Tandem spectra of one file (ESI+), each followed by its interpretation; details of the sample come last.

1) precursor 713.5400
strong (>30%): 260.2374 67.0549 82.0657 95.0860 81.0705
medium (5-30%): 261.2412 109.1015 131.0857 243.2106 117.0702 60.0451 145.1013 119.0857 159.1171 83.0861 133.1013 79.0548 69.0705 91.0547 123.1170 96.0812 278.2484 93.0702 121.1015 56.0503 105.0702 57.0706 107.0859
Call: A weak lead: HexCer 34:3;O3, C40H73NO9, [M+H]+. The selected precursor is its M+1 isotope peak. (p = 0.65). Elutes at 8.0 min.

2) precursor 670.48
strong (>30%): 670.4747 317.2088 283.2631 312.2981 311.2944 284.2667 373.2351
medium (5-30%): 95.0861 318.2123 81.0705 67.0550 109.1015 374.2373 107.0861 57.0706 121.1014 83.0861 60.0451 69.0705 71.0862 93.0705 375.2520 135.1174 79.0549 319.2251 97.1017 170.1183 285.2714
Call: Low-mass fragments fit 170.1183 C9H16NO2+, 109.1015 C8H13+, 107.0861 C8H11+, 97.1017 C7H13+, 95.0861 C7H11+, 93.0705 C7H9+, 83.0861 C6H11+, 81.0705 C6H9+, 79.0549 C6H7+, 71.0862 C5H11+, 69.0705 C5H9+, 67.0550 C5H7+, 60.0451 C2H6NO+, 57.0706 C4H9+. Elutes at 8.0 min.

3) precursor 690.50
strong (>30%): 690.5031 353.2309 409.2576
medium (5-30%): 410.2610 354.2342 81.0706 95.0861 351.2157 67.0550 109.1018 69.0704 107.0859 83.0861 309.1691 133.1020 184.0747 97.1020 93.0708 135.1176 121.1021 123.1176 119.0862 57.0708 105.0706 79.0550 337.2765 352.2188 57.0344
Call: Low-mass fragments fit 123.1176 C9H15+, 119.0862 C9H11+, 109.1018 C8H13+, 107.0859 C8H11+, 105.0706 C8H9+, 97.1020 C7H13+, 95.0861 C7H11+, 93.0708 C7H9+, 83.0861 C6H11+, 81.0706 C6H9+, 79.0550 C6H7+, 69.0704 C5H9+, 67.0550 C5H7+, 57.0708 C4H9+, 57.0344 C3H5O+. Elutes at 8.0 min.

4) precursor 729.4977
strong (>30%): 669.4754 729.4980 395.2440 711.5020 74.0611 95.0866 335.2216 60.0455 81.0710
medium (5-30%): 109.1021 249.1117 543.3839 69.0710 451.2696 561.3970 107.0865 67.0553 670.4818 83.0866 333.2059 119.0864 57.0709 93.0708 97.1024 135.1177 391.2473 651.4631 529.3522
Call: Low-mass fragments fit 119.0864 C9H11+, 109.1021 C8H13+, 107.0865 C8H11+, 93.0708 C7H9+. Elutes at 8.0 min.

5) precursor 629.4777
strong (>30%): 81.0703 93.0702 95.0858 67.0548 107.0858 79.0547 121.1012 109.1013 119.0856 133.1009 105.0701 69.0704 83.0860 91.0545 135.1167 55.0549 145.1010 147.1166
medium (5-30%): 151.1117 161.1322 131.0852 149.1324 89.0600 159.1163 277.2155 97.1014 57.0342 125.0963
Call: Low-mass fragments fit 161.1322 C12H17+, 149.1324 C11H17+, 147.1166 C11H15+, 145.1010 C11H13+, 131.0852 C10H11+, 119.0856 C9H11+, 109.1013 C8H13+, 107.0858 C8H11+, 105.0701 C8H9+, 97.1014 C7H13+, 95.0858 C7H11+, 93.0702 C7H9+, 91.0545 C7H7+, 89.0600 C4H9O2+, 83.0860 C6H11+, 81.0703 C6H9+, 79.0547 C6H7+, 69.0704 C5H9+, 67.0548 C5H7+, 57.0342 C3H5O+, 55.0549 C4H7+. Possible markers: 91.0545 (benzyl or tropylium), 89.0600 (polyethylene glycol unit). Elutes at 8.1 min.

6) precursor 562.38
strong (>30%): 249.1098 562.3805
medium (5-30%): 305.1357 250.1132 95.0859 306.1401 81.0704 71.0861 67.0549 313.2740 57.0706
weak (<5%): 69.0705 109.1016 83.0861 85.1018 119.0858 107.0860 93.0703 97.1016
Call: Low-mass fragments fit 95.0859 C7H11+, 81.0704 C6H9+, 71.0861 C5H11+, 67.0549 C5H7+, 57.0706 C4H9+. Elutes at 8.1 min.

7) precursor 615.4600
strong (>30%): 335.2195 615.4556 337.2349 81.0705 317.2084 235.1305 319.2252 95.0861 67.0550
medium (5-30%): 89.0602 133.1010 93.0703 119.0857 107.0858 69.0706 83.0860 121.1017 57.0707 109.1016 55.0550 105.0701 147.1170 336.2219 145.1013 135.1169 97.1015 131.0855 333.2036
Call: Low-mass fragments fit 147.1170 C11H15+, 145.1013 C11H13+, 131.0855 C10H11+, 119.0857 C9H11+, 109.1016 C8H13+, 107.0858 C8H11+, 105.0701 C8H9+, 97.1015 C7H13+, 95.0861 C7H11+, 93.0703 C7H9+, 89.0602 C4H9O2+, 83.0860 C6H11+, 81.0705 C6H9+, 69.0706 C5H9+, 67.0550 C5H7+, 57.0707 C4H9+, 55.0550 C4H7+. Possible markers: 89.0602 (polyethylene glycol unit). Elutes at 8.2 min.

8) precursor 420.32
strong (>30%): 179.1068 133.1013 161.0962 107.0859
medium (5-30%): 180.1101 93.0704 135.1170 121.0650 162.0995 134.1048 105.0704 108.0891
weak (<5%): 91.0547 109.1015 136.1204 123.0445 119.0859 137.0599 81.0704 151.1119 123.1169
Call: Best ion formula, uncertain: C26H43O4+. The selected precursor is its M+1 isotope peak. (p = 0.63). Elutes at 8.2 min.

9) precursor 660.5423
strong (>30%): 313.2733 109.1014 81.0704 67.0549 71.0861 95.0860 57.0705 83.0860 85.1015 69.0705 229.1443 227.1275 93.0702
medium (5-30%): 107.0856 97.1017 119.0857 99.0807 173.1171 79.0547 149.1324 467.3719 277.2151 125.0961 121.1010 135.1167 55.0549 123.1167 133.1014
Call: Low-mass fragments fit 149.1324 C11H17+, 123.1167 C9H15+, 119.0857 C9H11+, 109.1014 C8H13+, 107.0856 C8H11+, 99.0807 C6H11O+, 97.1017 C7H13+, 95.0860 C7H11+, 93.0702 C7H9+, 85.1015 C6H13+, 83.0860 C6H11+, 81.0704 C6H9+, 79.0547 C6H7+, 71.0861 C5H11+, 69.0705 C5H9+, 67.0549 C5H7+, 57.0705 C4H9+, 55.0549 C4H7+. Elutes at 8.2 min.

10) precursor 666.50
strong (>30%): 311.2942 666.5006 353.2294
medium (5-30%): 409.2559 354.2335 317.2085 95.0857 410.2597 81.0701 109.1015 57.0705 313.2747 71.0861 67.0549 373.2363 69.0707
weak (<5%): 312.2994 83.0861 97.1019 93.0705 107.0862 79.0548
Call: Best ion formula, uncertain: C37H70NaO8+. The selected precursor is its M+1 isotope peak. (p = 0.53). Elutes at 8.2 min.

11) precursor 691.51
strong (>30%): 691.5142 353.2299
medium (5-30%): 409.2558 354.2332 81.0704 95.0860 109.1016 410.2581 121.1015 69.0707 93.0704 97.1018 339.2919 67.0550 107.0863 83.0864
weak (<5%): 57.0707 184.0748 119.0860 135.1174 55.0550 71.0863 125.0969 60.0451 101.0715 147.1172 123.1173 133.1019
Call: Low-mass fragments fit 119.0860 C9H11+, 109.1016 C8H13+, 107.0863 C8H11+, 97.1018 C7H13+, 95.0860 C7H11+, 93.0704 C7H9+, 83.0864 C6H11+, 81.0704 C6H9+, 71.0863 C5H11+, 69.0707 C5H9+, 67.0550 C5H7+, 57.0707 C4H9+, 55.0550 C4H7+. Elutes at 8.2 min.

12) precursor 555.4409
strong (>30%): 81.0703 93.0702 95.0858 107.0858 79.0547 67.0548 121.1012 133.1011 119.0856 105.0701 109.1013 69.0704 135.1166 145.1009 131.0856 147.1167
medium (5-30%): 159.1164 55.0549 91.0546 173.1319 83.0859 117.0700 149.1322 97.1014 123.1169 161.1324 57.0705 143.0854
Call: Low-mass fragments fit 161.1324 C12H17+, 159.1164 C12H15+, 149.1322 C11H17+, 147.1167 C11H15+, 145.1009 C11H13+, 143.0854 C11H11+, 131.0856 C10H11+, 123.1169 C9H15+, 119.0856 C9H11+, 117.0700 C9H9+, 109.1013 C8H13+, 107.0858 C8H11+, 105.0701 C8H9+, 97.1014 C7H13+, 95.0858 C7H11+, 93.0702 C7H9+, 91.0546 C7H7+, 83.0859 C6H11+, 81.0703 C6H9+, 79.0547 C6H7+, 69.0704 C5H9+, 67.0548 C5H7+, 57.0705 C4H9+, 55.0549 C4H7+. Possible markers: 91.0546 (benzyl or tropylium). Elutes at 8.2 min.

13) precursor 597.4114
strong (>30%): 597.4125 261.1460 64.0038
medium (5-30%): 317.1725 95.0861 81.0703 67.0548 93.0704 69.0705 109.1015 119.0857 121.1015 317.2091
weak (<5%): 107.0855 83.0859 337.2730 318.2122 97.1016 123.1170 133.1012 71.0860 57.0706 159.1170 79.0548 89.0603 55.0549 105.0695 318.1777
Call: Low-mass fragments fit 123.1170 C9H15+, 119.0857 C9H11+, 109.1015 C8H13+, 107.0855 C8H11+, 97.1016 C7H13+, 95.0861 C7H11+, 93.0704 C7H9+, 83.0859 C6H11+, 81.0703 C6H9+, 69.0705 C5H9+, 67.0548 C5H7+. Elutes at 8.3 min.

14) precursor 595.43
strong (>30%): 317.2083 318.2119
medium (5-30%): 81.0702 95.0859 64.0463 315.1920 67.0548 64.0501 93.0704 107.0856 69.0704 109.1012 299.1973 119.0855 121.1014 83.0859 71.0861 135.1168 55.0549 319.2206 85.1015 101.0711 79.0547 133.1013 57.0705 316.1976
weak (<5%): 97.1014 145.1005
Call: Low-mass fragments fit 119.0855 C9H11+, 109.1012 C8H13+, 107.0856 C8H11+, 101.0711 C4H9N2O+, 95.0859 C7H11+, 93.0704 C7H9+, 85.1015 C6H13+, 83.0859 C6H11+, 81.0702 C6H9+, 79.0547 C6H7+, 71.0861 C5H11+, 69.0704 C5H9+, 67.0548 C5H7+, 57.0705 C4H9+, 55.0549 C4H7+. Elutes at 8.3 min.

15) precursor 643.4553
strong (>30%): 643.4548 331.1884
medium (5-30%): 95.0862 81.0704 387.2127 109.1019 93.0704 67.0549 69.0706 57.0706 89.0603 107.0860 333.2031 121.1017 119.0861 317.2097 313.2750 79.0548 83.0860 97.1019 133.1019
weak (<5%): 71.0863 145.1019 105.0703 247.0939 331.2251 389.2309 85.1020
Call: Low-mass fragments fit 145.1019 C11H13+, 119.0861 C9H11+, 109.1019 C8H13+, 107.0860 C8H11+, 105.0703 C8H9+, 97.1019 C7H13+, 95.0862 C7H11+, 93.0704 C7H9+, 89.0603 C4H9O2+, 85.1020 C6H13+, 83.0860 C6H11+, 81.0704 C6H9+, 79.0548 C6H7+, 71.0863 C5H11+, 69.0706 C5H9+, 67.0549 C5H7+, 57.0706 C4H9+. Possible markers: 89.0603 (polyethylene glycol unit). Elutes at 8.3 min.

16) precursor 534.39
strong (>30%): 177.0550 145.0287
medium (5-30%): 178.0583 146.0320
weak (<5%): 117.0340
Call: Best ion formula, uncertain: C32H53O6+. The selected precursor is its M+1 isotope peak. (p = 0.51). Elutes at 8.3 min.

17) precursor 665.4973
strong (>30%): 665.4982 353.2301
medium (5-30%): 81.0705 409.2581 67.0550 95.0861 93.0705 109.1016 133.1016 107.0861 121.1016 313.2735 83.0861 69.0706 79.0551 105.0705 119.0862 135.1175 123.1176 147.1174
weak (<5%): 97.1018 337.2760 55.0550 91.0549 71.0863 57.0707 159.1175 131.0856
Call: Low-mass fragments fit 147.1174 C11H15+, 123.1176 C9H15+, 119.0862 C9H11+, 109.1016 C8H13+, 107.0861 C8H11+, 105.0705 C8H9+, 97.1018 C7H13+, 95.0861 C7H11+, 93.0705 C7H9+, 91.0549 C7H7+, 83.0861 C6H11+, 81.0705 C6H9+, 79.0551 C6H7+, 71.0863 C5H11+, 69.0706 C5H9+, 67.0550 C5H7+, 57.0707 C4H9+, 55.0550 C4H7+. Elutes at 8.4 min.

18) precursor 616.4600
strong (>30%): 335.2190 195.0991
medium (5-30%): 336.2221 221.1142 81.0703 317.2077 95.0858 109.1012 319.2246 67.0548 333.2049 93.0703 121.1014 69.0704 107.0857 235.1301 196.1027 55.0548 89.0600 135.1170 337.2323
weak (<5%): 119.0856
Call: Low-mass fragments fit 109.1012 C8H13+, 107.0857 C8H11+, 95.0858 C7H11+, 93.0703 C7H9+, 89.0600 C4H9O2+, 81.0703 C6H9+, 69.0704 C5H9+, 67.0548 C5H7+, 55.0548 C4H7+. Elutes at 8.4 min.

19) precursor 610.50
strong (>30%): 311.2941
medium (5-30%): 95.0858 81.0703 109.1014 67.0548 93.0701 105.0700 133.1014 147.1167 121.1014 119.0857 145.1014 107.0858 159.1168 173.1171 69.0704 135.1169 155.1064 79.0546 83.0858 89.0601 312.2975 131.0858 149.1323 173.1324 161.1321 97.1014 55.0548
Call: Low-mass fragments fit 173.1324 C13H17+, 161.1321 C12H17+, 159.1168 C12H15+, 149.1323 C11H17+, 147.1167 C11H15+, 145.1014 C11H13+, 131.0858 C10H11+, 119.0857 C9H11+, 109.1014 C8H13+, 107.0858 C8H11+, 105.0700 C8H9+, 97.1014 C7H13+, 95.0858 C7H11+, 93.0701 C7H9+, 89.0601 C4H9O2+, 83.0858 C6H11+, 81.0703 C6H9+, 79.0546 C6H7+, 69.0704 C5H9+, 67.0548 C5H7+, 55.0548 C4H7+. Elutes at 8.4 min.

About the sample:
Organism: Euphorbiaceae
MS platform: Q-Exactive Plus
Preparation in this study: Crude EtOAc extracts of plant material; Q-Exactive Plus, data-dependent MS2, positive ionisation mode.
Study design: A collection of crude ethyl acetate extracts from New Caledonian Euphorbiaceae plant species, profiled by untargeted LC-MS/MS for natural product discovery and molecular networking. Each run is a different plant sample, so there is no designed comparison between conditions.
Sample: setting: New Caledonia; material: plant crude extract; extract: ethyl acetate; method: Q-Exactive Plus, ddMS2, positive mode
Data set: New Caledonian Euphorbiaceae part1
